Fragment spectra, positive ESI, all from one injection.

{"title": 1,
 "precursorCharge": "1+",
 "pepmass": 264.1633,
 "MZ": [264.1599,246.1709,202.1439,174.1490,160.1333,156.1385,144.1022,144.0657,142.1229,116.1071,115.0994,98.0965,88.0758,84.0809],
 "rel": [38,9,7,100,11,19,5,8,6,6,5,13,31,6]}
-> Formula candidates: C12H26NO3S+ 0.55. Top candidate: [M+H]+ of C12H25NO3S. If C12H26NO3S+: peaks explained: 202.1439 C10H20NO3+, 174.1490 C9H20NO2+, 160.1333 C8H18NO2+, 156.1385 C9H18NO+, 144.1022 C7H14NO2+, 144.0657 C6H10NO3+, 142.1229 C8H16NO+, 116.1071 C6H14NO+, 98.0965 C6H12N+, 88.0758 C4H10NO+, 84.0809 C5H10N+. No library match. It comes off at 1.1 min.

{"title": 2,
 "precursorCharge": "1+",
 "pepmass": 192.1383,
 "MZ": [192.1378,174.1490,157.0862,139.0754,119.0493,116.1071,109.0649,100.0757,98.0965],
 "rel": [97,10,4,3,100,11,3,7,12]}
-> Likely DEET, CCN(CC)C(=O)c1cccc(C)c1 (C12H17NO, [M+H]+). Confidence 0.78. It comes off at 1.1 min.
Peaks: 192.1378 = C12H18NO+ (precursor) | 119.0493 = C8H7O+ | 116.1071 = C6H14NO+ | 100.0757 = C5H10NO+ | 98.0965 = C6H12N+
Structure candidates for C12H17NO [M+H]+, most likely first: DEET, CCN(CC)C(=O)c1cccc(C)c1 (78%) | N,N-diethyl-4-methylbenzamide, CCN(CC)C(=O)c1ccc(C)cc1 (5%) | something else (17%)

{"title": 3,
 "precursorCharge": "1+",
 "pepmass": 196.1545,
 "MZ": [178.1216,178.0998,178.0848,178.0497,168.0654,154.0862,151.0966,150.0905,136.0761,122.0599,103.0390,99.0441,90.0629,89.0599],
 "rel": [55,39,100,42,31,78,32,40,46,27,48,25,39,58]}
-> Best ion formula, uncertain: C8H22NO4+. This scan alone may not settle the call. It comes off at 1.1 min.

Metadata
Source given for the study: environmental samples
MS platform: Q Exactive
Study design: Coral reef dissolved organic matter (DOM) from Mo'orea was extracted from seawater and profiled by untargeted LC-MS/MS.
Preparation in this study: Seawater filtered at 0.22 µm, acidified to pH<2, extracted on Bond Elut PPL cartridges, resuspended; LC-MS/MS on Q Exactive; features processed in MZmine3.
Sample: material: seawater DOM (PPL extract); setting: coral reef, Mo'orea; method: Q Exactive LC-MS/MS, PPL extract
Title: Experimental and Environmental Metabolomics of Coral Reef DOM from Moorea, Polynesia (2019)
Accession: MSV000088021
